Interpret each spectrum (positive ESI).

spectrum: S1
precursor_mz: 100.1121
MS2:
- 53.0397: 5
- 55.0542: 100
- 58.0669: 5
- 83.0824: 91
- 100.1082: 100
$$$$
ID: Mass differences fit C2H7N to 55.0542. Low-mass fragments fit 55.0542 C4H7+. Retention time: 15 s.

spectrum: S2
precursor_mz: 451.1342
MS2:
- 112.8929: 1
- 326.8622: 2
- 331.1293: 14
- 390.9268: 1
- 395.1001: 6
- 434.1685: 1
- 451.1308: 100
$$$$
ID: No confident match or formula. Retention time: 29 s.

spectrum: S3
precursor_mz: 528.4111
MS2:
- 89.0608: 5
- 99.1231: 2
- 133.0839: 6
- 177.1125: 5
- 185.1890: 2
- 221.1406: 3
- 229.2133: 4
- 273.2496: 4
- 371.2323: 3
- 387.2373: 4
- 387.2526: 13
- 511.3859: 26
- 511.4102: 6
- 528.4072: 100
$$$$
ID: [M+NH4]+ of C26H54O9; a weak lead is CCCCCCCCCCOCCOCCOCCOCCOCCOCCOCCOCCO or something close to it. Retention time: 63 s.

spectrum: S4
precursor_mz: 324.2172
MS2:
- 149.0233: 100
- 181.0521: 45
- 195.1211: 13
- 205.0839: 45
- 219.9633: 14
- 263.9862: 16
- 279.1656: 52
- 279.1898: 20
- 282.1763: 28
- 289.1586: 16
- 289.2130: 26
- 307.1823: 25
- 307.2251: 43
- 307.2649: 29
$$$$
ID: Tentative composition C18H30NO4+. Retention time: 70 s.

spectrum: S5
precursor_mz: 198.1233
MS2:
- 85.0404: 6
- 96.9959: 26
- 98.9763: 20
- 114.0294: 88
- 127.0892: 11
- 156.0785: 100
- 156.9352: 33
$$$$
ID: Tentative composition C9H16N3O2+. A better scan would help confirm this. Retention time: 87 s.

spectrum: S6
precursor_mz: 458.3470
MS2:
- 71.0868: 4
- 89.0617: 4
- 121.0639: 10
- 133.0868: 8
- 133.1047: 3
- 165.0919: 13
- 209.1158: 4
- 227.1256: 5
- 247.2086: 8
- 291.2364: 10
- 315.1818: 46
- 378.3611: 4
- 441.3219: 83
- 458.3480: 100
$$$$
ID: Ranked ion formulas (unconfirmed): C25H48NO6+ (47% of fragment height). If right, neutral C25H44O6, [M+NH4]+. If C25H48NO6+: main product ions: 441.3219 C25H45O6+, 315.1818 C16H27O6+, 209.1158 C12H17O3+, 121.0639 C8H9O+. Retention time: 94 s.

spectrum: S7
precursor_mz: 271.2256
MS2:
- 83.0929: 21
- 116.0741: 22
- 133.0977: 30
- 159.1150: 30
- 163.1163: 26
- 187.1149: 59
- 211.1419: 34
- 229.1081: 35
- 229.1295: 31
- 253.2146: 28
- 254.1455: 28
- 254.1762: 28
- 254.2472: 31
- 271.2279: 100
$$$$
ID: Mass differences fit H2O to 253.2146. Retention time: 109 s.

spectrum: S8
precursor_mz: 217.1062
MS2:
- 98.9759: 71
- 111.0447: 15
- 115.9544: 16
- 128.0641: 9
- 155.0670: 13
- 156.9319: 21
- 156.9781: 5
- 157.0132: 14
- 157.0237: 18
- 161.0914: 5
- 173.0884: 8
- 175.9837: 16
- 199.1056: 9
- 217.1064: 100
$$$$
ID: Low-mass fragments fit 161.0914 C6H13N2O3+, 111.0447 C6H7O2+. Retention time: 132 s.

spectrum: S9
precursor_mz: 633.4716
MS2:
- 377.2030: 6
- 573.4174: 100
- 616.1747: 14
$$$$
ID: Ranked ion formulas (unconfirmed): C38H65O7+ (39% of fragment height). Retention time: 136 s.

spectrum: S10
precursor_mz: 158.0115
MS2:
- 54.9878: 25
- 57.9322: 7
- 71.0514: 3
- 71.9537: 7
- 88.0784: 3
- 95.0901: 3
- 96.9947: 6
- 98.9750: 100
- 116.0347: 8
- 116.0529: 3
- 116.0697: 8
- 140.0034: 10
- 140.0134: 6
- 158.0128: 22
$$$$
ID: Reads as calcium adduct ion (CaC2H6N4O2+). Retention time: 150 s.

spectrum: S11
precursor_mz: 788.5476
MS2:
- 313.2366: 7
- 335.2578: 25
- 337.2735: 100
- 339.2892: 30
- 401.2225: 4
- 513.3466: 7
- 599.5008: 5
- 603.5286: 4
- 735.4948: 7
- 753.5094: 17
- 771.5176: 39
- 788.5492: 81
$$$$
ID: Mass differences fit NH3 to 771.5176, H2O + NH3 to 753.5094. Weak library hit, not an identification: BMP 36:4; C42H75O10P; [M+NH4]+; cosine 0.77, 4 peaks. Retention time: 293 s.

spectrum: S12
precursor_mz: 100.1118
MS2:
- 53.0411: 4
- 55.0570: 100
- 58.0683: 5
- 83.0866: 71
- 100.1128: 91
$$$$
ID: Tentative composition C6H14N+. A better scan would help confirm this. Retention time: 317 s.

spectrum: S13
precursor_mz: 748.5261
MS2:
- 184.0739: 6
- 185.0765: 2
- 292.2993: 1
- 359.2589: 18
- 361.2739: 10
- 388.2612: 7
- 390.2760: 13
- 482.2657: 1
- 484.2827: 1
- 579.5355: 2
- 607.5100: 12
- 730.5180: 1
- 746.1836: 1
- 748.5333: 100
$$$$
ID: Ranked ion formulas (unconfirmed): C45H70N3O6+ (92% of fragment height). Retention time: 380 s.

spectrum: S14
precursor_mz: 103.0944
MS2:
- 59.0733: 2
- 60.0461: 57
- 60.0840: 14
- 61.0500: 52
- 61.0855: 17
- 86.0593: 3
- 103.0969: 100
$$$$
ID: Tentative composition C5H12NO+. What was isolated is the M+1 isotope of that ion. Retention time: 444 s.

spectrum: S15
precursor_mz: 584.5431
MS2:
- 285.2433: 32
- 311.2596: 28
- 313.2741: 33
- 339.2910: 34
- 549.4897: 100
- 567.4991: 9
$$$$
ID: Ranked ion formulas (unconfirmed): C39H70NO2+ (97% of fragment height). If right, neutral C39H69NO2, [M+H]+. Retention time: 447 s.

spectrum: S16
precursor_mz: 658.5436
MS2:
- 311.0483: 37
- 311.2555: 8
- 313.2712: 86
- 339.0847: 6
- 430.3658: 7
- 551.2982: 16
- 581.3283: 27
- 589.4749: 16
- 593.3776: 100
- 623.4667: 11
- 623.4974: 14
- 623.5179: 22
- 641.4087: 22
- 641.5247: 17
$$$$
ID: Composition C41H72NO5+; not identified further. A better scan would help confirm this. Retention time: 453 s.

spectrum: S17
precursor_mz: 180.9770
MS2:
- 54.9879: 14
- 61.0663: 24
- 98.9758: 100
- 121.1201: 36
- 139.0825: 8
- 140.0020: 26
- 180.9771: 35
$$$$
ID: Likely inorganic or metal-containing ion. Retention time: 499 s.

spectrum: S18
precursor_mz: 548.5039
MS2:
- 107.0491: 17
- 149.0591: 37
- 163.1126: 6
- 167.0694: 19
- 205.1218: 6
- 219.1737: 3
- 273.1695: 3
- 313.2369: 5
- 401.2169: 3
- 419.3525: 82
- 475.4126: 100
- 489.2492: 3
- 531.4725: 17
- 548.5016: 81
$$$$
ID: Likely Irganox 1076, CCCCCCCCCCCCCCCCCCOC(=O)CCc1cc(C(C)(C)C)c(O)c(C(C)(C)C)c1 or a close isomer (C35H62O3, [M+NH4]+). Likely class: Fatty Acyls. Retention time: 516 s.
Candidates for C35H62O3 [M+NH4]+, with the chance of each: Irganox 1076, CCCCCCCCCCCCCCCCCCOC(=O)CCc1cc(C(C)(C)C)c(O)c(C(C)(C)C)c1: 39%; octadecyl 3-(2,3-ditert-butyl-4-hydroxyphenyl)propanoate, CCCCCCCCCCCCCCCCCCOC(=O)CCc1ccc(O)c(C(C)(C)C)c1C(C)(C)C: 3%; none of these: 58%
Peak assignments: m/z 107.0491 C7H7O+; m/z 149.0591 C9H9O2+; m/z 167.0694 C9H11O3+; m/z 205.1218 C13H17O2+; m/z 419.3525 C27H47O3+ loss of C8H19N; m/z 475.4126 C31H55O3+ loss of C4H11N; m/z 548.5016 C35H66NO3+ precursor

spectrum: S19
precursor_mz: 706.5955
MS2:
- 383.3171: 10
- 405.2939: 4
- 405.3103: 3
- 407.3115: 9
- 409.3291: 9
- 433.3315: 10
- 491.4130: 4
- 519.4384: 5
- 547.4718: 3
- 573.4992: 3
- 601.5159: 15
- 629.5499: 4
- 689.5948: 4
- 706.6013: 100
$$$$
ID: Tentative composition C43H80NO6+. Likely class: Glycerolipids. Retention time: 520 s.
Peak assignments: m/z 383.3171 C23H43O4+; m/z 409.3291 C25H45O4+; m/z 433.3315 C27H45O4+; m/z 519.4384 C33H59O4+ loss of C10H21NO2; m/z 547.4718 C35H63O4+ loss of C8H17NO2; m/z 573.4992 C41H65O+ loss of C2H15NO5; m/z 601.5159 C39H69O4+ loss of C4H11NO2; m/z 629.5499 C41H73O4+ loss of C2H7NO2; m/z 689.5948 C43H79NO5+•; m/z 706.6013 C43H80NO6+ precursor

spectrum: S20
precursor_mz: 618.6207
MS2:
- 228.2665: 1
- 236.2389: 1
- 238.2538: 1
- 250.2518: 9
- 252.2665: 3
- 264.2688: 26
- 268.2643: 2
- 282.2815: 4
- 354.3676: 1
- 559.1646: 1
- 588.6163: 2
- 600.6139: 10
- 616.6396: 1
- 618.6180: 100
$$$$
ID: Composition C41H80NO2+; not identified further. Likely class: Sphingolipids. A better scan would help confirm this. Retention time: 526 s.
Peak assignments: m/z 250.2518 C17H32N+; m/z 264.2688 C18H34N+; m/z 268.2643 C17H34NO+; m/z 618.6180 C41H80NO2+ precursor

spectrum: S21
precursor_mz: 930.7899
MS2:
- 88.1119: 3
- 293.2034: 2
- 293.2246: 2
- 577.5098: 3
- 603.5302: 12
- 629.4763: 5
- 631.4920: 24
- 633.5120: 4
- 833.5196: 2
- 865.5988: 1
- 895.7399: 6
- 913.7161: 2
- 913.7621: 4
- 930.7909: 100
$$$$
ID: Mass differences fit NH3 to 913.7621. Low-mass fragments fit 88.1119 C5H14N+. Retention time: 548 s.

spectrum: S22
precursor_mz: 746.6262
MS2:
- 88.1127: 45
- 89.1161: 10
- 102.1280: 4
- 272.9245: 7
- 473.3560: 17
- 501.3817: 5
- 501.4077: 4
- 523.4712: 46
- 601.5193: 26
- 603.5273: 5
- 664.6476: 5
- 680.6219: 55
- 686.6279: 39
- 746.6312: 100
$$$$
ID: Tentative composition C46H84NO6+. A better scan would help confirm this. Retention time: 557 s.
Peak assignments: m/z 523.4712 C33H63O4+; m/z 601.5193 C39H69O4+ loss of C7H15NO2; m/z 680.6219 C42H82NO5+ loss of C4H2O; m/z 746.6312 C46H84NO6+ precursor

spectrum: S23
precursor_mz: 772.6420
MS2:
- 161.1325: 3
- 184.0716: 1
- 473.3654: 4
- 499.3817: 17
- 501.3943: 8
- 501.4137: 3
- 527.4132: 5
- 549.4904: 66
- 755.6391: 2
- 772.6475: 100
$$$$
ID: Tentative composition C48H86NO6+. Retention time: 560 s.
Peak assignments: m/z 161.1325 C12H17+; m/z 501.3943 C32H53O4+; m/z 501.4137 C29H57O6+; m/z 772.6475 C48H86NO6+ precursor

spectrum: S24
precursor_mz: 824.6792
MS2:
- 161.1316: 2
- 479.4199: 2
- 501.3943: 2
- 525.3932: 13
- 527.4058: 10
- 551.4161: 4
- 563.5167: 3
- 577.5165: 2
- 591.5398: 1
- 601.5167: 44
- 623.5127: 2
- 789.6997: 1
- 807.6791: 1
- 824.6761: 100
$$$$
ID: Tentative composition C52H90NO6+. Retention time: 567 s.
Peak assignments: m/z 161.1316 C12H17+; m/z 525.3932 C34H53O4+; m/z 527.4058 C34H55O4+; m/z 563.5167 C40H67O+; m/z 577.5165 C37H69O4+; m/z 601.5167 C39H69O4+; m/z 824.6761 C52H90NO6+ precursor

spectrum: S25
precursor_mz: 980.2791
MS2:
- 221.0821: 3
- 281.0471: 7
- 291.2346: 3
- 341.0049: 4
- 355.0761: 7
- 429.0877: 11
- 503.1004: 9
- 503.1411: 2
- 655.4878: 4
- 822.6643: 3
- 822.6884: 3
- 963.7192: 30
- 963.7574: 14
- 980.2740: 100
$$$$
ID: Likely siloxane background ion. A better scan would help confirm this. Retention time: 586 s.

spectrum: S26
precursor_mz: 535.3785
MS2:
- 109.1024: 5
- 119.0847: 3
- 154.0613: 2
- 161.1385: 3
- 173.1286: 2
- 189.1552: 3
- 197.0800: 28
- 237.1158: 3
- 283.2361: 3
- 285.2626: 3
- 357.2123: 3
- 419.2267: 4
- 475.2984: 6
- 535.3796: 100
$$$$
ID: Low-mass fragments fit 161.1385 C6H17N4O+, 119.0847 C9H11+. Ranked ion formulas (unconfirmed): C27H55N2O6S+ (63% of fragment height). Retention time: 602 s.

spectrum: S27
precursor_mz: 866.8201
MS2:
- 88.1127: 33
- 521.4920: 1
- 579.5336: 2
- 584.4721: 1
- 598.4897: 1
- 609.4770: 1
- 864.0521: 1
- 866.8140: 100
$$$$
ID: Tentative composition C54H108NO6+. Retention time: 620 s.
Peak assignments: m/z 579.5336 C37H71O4+; m/z 866.8140 C54H108NO6+ precursor

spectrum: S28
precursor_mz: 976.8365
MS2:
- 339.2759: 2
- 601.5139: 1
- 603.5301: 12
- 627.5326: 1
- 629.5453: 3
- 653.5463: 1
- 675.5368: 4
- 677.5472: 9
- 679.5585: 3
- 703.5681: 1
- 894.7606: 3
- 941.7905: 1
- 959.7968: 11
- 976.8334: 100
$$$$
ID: Composition C63H110NO6+; not identified further. Retention time: 631 s.

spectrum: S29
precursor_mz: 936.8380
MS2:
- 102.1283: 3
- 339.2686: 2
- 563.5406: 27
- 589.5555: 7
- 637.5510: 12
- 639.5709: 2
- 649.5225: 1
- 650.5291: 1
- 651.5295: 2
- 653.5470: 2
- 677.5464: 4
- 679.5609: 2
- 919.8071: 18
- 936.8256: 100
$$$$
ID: Tentative composition C61H110NO5+. Retention time: 649 s.
Peak assignments: m/z 339.2686 C24H35O+; m/z 563.5406 C37H71O3+; m/z 589.5555 C39H73O3+; m/z 637.5510 C43H73O3+; m/z 639.5709 C43H75O3+; m/z 653.5470 C43H73O4+; m/z 679.5609 C45H75O4+; m/z 919.8071 C61H107O5+ loss of NH3; m/z 936.8256 C61H110NO5+ precursor

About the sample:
Source: Homo sapiens
Study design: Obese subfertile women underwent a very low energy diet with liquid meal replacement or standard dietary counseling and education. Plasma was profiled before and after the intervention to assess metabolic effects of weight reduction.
Material: plasma
Data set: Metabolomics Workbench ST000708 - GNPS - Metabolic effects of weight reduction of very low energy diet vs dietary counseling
